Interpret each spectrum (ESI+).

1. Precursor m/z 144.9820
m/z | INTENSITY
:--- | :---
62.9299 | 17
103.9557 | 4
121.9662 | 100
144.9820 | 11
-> Reads as inorganic or metal-containing ion. Eluted at 8.0 min.

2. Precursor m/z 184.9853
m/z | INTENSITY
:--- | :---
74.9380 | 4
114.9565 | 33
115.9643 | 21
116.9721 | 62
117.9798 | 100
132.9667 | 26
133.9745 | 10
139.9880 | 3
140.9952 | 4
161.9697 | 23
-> Reads as inorganic or metal-containing ion. Eluted at 7.9 min.

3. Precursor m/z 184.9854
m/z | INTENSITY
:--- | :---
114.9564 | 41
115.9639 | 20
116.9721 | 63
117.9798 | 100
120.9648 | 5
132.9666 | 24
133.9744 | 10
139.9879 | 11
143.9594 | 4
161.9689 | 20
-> Reads as inorganic or metal-containing ion. Eluted at 8.0 min.

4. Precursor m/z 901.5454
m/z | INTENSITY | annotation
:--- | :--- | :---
487.2121 | 17 | 
490.2003 | 7 | 
491.2049 | 8 | 
529.2225 | 9 | 
563.2286 | 57 | C33H31N4O5+
589.2435 | 26 | C35H33N4O5+
622.2425 | 12 | C35H34N4O7+•
623.2496 | 40 | C35H35N4O7+
841.5254 | 8 | C53H69N4O5+
901.5443 | 100 | C55H73N4O7+ precursor
-> C55H73N4O7+; most likely C55H72N4O7 as [M+H]+. No structure assigned. Eluted at 8.0 min.
Candidates for C55H72N4O7 [M+H]+, with the chance of each: C=CC1=C(C)C2=NC1=CC1=NC(=C(CC)C1=CO)C=c1[nH]c3c(c1C)C(=O)C(O)(C(=O)OC)C=3C1=NC(=C2)C(C)C1CCC(=O)OCC=C(C)CCCC(C)CCCC(C)CCCC(C)C (0.14); C=CC1=C(C)C2=NC1=CC1=NC(=CC3=NC4=C(C5=NC(=C2)C(C)C5CCC(=O)OCC=C(C)CCCC(C)CCCC(C)CCCC(C)C)C(O)(C(=O)OC)OC(=O)C4=C3C)C(CC)=C1C (in silico) (0.04); none of these (0.82)

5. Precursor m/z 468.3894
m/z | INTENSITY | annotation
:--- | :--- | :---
89.0602 | 100 | 
133.0860 | 47 | 
177.1118 | 8 | 
283.1749 | 60 | C12H27O7+
357.7189 | 5 | 
382.2925 | 15 | 
382.3407 | 17 | 
451.3643 | 10 | C24H51O7+
-> C24H54NO7+; most likely C24H50O7 as [M+NH4]+. No structure assigned. Class: Organooxygen compounds. Eluted at 8.0 min.
Candidates for C24H50O7 [M+NH4]+, with the chance of each: Hexaethylene glycol monododecyl ether, CCCCCCCCCCCCOCCOCCOCCOCCOCCOCCO (0.15); CCCCCCCCCCC(C)OCCOCCOCCOCCOCCOCCO (in silico) (0.05); CCCCCCCC(CCCC)OCCOCCOCCOCCOCCOCCO (0.04); none of these (0.76)

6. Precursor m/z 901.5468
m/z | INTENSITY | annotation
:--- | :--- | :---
382.2787 | 18 | C18H40NO7+
382.3211 | 25 | C25H40N3+
473.1969 | 10 | 
474.2038 | 9 | C27H28N3O5+
487.2117 | 84 | 
501.2270 | 32 | 
529.2225 | 45 | 
589.2435 | 100 | C35H33N4O5+
623.2510 | 26 | C35H35N4O7+
901.5500 | 68 | C55H73N4O7+ precursor
-> Tentative composition C55H73N4O7+. Eluted at 8.0 min.

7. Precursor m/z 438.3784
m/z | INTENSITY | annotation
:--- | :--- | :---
57.0705 | 4 | 
89.0603 | 97 | 
133.0857 | 54 | 
176.0095 | 3 | 
177.1112 | 5 | 
239.1484 | 100 | C10H23O6+
355.1911 | 3 | 
410.0201 | 3 | 
421.3515 | 5 | C23H49O6+
-> C23H52NO6+; most likely C23H48O6 as [M+NH4]+. No structure assigned. Eluted at 7.9 min.
Candidates for C23H48O6 [M+NH4]+, with the chance of each: 2-[2-[2-[2-(2-tridecoxyethoxy)ethoxy]ethoxy]ethoxy]ethanol, CCCCCCCCCCCCCOCCOCCOCCOCCOCCO (0.13); CCCCCCCCCCCC(C)OCCOCCOCCOCCOCCO (in silico) (0.08); CCCCCCCC(CCCCC)OCCOCCOCCOCCOCCO (0.03); none of these (0.76)

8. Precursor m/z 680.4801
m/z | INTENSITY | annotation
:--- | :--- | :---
57.0708 | 21 | C4H9+ (piece *C(C)(C)C)
147.1168 | 2 | 
327.0779 | 32 | C18H16O4P+
382.3112 | 4 | 
383.1402 | 53 | C22H24O4P+
439.2029 | 55 | C26H32O4P+
495.2653 | 100 | C30H40O4P+
551.3276 | 45 | C34H48O4P+
607.3915 | 27 | C38H56O4P+
663.4521 | 76 | C42H64O4P+
-> Likely Tris(2,4-di-tert-butylphenyl)phosphate, CC(C)(C)c1ccc(OP(=O)(Oc2ccc(C(C)(C)C)cc2C(C)(C)C)Oc2ccc(C(C)(C)C)cc2C(C)(C)C)c(C(C)(C)C)c1 (C42H63O4P, [M+NH4]+). Eluted at 8.0 min.
Candidates for C42H63O4P [M+NH4]+, with the chance of each: Tris(2,4-di-tert-butylphenyl)phosphate, CC(C)(C)c1ccc(OP(=O)(Oc2ccc(C(C)(C)C)cc2C(C)(C)C)Oc2ccc(C(C)(C)C)cc2C(C)(C)C)c(C(C)(C)C)c1 (0.83); none of these (0.17)

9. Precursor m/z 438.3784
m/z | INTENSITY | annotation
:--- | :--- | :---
89.0602 | 100 | 
133.0858 | 58 | 
139.9261 | 3 | 
151.0966 | 3 | 
177.1117 | 6 | 
195.1226 | 4 | C8H19O5+
239.1485 | 99 | C10H23O6+
239.1719 | 4 | 
421.3516 | 5 | C23H49O6+
438.3789 | 4 | C23H52NO6+ precursor
-> C23H52NO6+; most likely C23H48O6 as [M+NH4]+. No structure assigned. Eluted at 8.0 min.
Candidates for C23H48O6 [M+NH4]+, with the chance of each: 2-[2-[2-[2-(2-tridecoxyethoxy)ethoxy]ethoxy]ethoxy]ethanol, CCCCCCCCCCCCCOCCOCCOCCOCCOCCO (0.20); CCCCCCCCCCCC(C)OCCOCCOCCOCCOCCO (in silico) (0.11); none of these (0.69)

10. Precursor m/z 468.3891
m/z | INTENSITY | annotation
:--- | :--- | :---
89.0602 | 100 | 
133.0858 | 60 | 
227.7912 | 5 | 
283.1743 | 98 | C12H27O7+
382.2691 | 7 | 
382.3094 | 15 | 
382.3518 | 15 | 
413.8107 | 6 | 
451.3615 | 22 | C24H51O7+
468.3902 | 10 | C24H54NO7+ precursor
-> [M+NH4]+ of C24H50O7; a weak lead is Hexaethylene glycol monododecyl ether, CCCCCCCCCCCCOCCOCCOCCOCCOCCOCCO or something close to it. Class: Organooxygen compounds. Eluted at 7.9 min.
Candidates for C24H50O7 [M+NH4]+, with the chance of each: Hexaethylene glycol monododecyl ether, CCCCCCCCCCCCOCCOCCOCCOCCOCCOCCO (0.45); CCCCCCCCCCC(C)OCCOCCOCCOCCOCCOCCO (in silico) (0.04); CCCCCCCC(CCCC)OCCOCCOCCOCCOCCOCCO (0.03); none of these (0.48)

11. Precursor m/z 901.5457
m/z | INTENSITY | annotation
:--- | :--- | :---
473.1901 | 10 | 
474.2027 | 6 | C27H28N3O5+
475.2093 | 11 | C36H27O+
487.2110 | 20 | 
519.2402 | 7 | 
529.2254 | 8 | 
547.2332 | 14 | 
589.2455 | 9 | C35H33N4O5+
841.5262 | 17 | C53H69N4O5+
901.5458 | 100 | C55H73N4O7+ precursor
-> C55H73N4O7+; most likely C55H72N4O7 as [M+H]+. No structure assigned. This scan alone may not settle the call. Eluted at 7.9 min.
Candidates for C55H72N4O7 [M+H]+, with the chance of each: C=CC1=C(C)C2=NC1=CC1=NC(=C(CC)C1=CO)C=c1[nH]c3c(c1C)C(=O)C(O)(C(=O)OC)C=3C1=NC(=C2)C(C)C1CCC(=O)OCC=C(C)CCCC(C)CCCC(C)CCCC(C)C (0.12); C=CC1=C(C)C2=NC1=CC1=NC(=CC3=NC4=C(C5=NC(=C2)C(C)C5CCC(=O)OCC=C(C)CCCC(C)CCCC(C)CCCC(C)C)C(O)(C(=O)OC)OC(=O)C4=C3C)C(CC)=C1C (in silico) (0.03); none of these (0.85)

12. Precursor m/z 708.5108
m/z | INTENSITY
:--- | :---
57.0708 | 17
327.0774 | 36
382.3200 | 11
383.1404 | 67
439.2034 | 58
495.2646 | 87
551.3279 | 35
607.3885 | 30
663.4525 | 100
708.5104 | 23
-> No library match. No formula scored well. Losses from the precursor: C2H7N to 663.4525. Fragments with one fitting formula: 57.0708 C4H9+. Eluted at 8.0 min.

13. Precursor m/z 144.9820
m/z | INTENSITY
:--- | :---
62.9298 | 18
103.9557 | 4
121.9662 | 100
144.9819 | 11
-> Reads as inorganic or metal-containing ion. Eluted at 7.9 min.

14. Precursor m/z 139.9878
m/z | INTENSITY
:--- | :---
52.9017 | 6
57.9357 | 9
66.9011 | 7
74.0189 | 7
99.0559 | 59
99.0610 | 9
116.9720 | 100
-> Reads as inorganic or metal-containing ion. This scan alone may not settle the call. Eluted at 8.0 min.

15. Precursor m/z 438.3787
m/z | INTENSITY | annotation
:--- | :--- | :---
89.0603 | 94 | 
133.0858 | 47 | 
151.0964 | 3 | 
177.1115 | 4 | 
191.0894 | 3 | 
239.1486 | 100 | C10H23O6+
421.3529 | 13 | C23H49O6+
-> C23H52NO6+; most likely C23H48O6 as [M+NH4]+. No structure assigned. Class: Organooxygen compounds. Eluted at 8.0 min.
Candidates for C23H48O6 [M+NH4]+, with the chance of each: 2-[2-[2-[2-(2-tridecoxyethoxy)ethoxy]ethoxy]ethoxy]ethanol, CCCCCCCCCCCCCOCCOCCOCCOCCOCCO (0.13); CCCCCCCCCCCC(C)OCCOCCOCCOCCOCCO (in silico) (0.08); CCCCCCCC(CCCCC)OCCOCCOCCOCCOCCO (0.03); none of these (0.76)

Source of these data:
Organism or sample type: Ichnocarpus frutescens
MS platform: Q Exactive
Preparation in this study: Leaves extracted with 100% ethyl acetate, C18 solid phase extraction, reverse phase C18 LC-MS on Q Exactive, positive electrospray ionization.
Extract: ethyl acetate (100%)
Method: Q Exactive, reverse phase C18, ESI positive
Material: leaves
Data set: sdiv ecometabolomics toydataset
